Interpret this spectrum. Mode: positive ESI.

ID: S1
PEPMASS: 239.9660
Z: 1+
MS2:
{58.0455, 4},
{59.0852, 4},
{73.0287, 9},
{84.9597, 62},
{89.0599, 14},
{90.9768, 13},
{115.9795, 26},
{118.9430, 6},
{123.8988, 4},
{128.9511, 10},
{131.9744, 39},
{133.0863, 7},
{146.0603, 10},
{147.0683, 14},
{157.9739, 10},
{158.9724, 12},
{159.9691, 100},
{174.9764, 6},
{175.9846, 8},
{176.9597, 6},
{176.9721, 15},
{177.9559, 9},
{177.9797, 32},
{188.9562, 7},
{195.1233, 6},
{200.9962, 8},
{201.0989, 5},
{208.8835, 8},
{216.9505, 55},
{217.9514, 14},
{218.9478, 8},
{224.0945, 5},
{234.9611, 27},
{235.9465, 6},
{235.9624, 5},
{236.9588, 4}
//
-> Reads as inorganic or metal-containing ion. (p = 0.80). RT 8.4 min.

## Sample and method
Sample origin: Homo sapiens
Instrument: Q Exactive
Study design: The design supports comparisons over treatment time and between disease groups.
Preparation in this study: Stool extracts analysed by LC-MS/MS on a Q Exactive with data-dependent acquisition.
Material: feces
Clinical group: inflammatory bowel disease
Time: week 0
Dataset: Untargeted Metabolomics Samples UCSD
Accession: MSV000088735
